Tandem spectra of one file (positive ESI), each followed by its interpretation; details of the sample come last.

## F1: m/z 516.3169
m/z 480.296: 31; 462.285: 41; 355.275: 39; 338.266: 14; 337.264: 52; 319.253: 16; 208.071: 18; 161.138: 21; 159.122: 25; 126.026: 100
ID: Losses from the precursor: 2 H2O to 480.296, 3 H2O to 462.285. Formula: undetermined. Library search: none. It comes off at 4.3 min.

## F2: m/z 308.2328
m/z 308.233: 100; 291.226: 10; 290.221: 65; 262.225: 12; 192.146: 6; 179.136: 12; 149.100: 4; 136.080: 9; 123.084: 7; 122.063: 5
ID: Losses from the precursor: H2O to 290.221, CH2O2 to 262.225. Formula candidates: C17H30N3O2+, score 0.58. Top candidate: [M+H]+ of C17H29N3O2. If C17H30N3O2+: fragment formulas: 290.221 C17H28N3O+, 262.225 C16H28N3+. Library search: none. It comes off at 4.3 min.

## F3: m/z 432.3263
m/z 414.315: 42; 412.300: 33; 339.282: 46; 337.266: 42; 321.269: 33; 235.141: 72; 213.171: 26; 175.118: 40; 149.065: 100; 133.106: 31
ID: Losses from the precursor: H2O to 414.315. Formula: undetermined. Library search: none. It comes off at 4.8 min.

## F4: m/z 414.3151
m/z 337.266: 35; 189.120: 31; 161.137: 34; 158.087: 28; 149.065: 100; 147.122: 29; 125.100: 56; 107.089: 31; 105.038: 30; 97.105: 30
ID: Formula: undetermined. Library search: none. It comes off at 4.8 min.

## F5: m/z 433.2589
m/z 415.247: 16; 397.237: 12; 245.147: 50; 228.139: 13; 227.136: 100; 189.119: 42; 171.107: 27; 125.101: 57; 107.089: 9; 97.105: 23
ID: Losses from the precursor: H2O to 415.247, 2 H2O to 397.237. Formula: undetermined. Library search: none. It comes off at 4.9 min.

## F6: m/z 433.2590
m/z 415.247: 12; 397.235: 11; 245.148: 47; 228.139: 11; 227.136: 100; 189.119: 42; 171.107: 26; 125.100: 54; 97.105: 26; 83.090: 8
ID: Losses from the precursor: H2O to 415.247, 2 H2O to 397.235. Formula: undetermined. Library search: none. It comes off at 4.9 min.

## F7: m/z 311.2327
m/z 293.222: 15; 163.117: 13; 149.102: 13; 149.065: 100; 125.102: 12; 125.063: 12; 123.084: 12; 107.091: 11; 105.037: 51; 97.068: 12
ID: Losses from the precursor: H2O to 293.222. Formula: undetermined. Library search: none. It comes off at 4.9 min.

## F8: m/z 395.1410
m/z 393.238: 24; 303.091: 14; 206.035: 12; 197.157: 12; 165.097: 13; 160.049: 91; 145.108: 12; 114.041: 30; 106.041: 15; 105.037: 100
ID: Formula: undetermined. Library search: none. It comes off at 5.0 min.

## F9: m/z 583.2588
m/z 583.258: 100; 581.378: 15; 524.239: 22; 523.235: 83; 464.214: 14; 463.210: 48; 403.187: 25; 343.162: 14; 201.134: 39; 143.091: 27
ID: Best ion formula, uncertain: C33H35N4O6+. This scan alone may not settle the call. Estimated probability 0.78. It comes off at 5.1 min.
Fragment ions: 201.134 C8H17N4O2+ | 523.235 C31H31N4O4+ (C2H4O2 lost) | 583.258 C33H35N4O6+ (precursor)
Chance of each structure for C33H34N4O6 [M+H]+: C=CC1=C(C)C(=O)NC1=Cc1[nH]c(Cc2[nH]c3c(c2CCC(=O)O)C(C)C2=C(C=C)C(=O)NC2=C3)c(CCC(=O)O)c1C: 0.05 | C=Cc1c(C=C2NC(=O)C(CCC(=O)O)=C2C)[nH]c(C=c2[nH]c(=CC3=NC(=O)C(CCC(=O)O)=C3C)c(C)c2C=C)c1C: 0.05 | C=CC1=C(C)C(=Cc2[nH]c(C=C3NC(=O)C(CCC(=O)O)=C3C)c(C)c2C=C)N=C1C=C1NC(=O)C(CCC(=O)O)=C1C: 0.03 | none of these: 0.87

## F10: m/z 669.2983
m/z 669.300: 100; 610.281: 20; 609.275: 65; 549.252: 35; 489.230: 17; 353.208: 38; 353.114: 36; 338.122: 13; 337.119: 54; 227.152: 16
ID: Losses from the precursor: C2H4O2 to 609.275, C6H12O6 to 489.230. Formula: undetermined. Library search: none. It comes off at 5.3 min.

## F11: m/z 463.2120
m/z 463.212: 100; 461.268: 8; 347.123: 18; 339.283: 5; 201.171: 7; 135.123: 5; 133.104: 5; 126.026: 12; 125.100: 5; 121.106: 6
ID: Formula: undetermined. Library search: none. It comes off at 5.4 min.

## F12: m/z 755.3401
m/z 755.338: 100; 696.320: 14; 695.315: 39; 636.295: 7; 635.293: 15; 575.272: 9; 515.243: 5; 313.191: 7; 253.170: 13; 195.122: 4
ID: Losses from the precursor: C2H4O2 to 695.315, C6H12O6 to 575.272. Formula: undetermined. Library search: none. It comes off at 5.5 min.

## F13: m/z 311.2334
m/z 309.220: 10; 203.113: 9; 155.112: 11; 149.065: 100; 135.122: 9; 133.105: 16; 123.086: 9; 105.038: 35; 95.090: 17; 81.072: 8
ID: Best ion formula, uncertain: C17H31N2O3+. Another ion of the same compound would help confirm this. Some main peaks are unassigned, so the spectrum may be mixed. It comes off at 5.6 min.

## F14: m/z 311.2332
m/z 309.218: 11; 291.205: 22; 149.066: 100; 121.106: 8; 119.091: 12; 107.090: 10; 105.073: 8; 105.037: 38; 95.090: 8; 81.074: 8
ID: Best ion formula, uncertain: C17H31N2O3+. Another ion of the same compound would help confirm this. Some main peaks are unassigned, so the spectrum may be mixed. It comes off at 5.6 min.

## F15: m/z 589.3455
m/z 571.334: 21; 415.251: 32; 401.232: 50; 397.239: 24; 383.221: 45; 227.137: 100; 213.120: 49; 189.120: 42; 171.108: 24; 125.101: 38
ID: Losses from the precursor: H2O to 571.334. Formula: undetermined. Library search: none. It comes off at 5.6 min.

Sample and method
Species: Homo sapiens
MS platform: maXis
Preparation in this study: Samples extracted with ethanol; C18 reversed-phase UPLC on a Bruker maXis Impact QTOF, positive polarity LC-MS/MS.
Clinical group: healthy late preterm infant
Material: feces
Method: C18 RP-UPLC maXis Impact positive mode
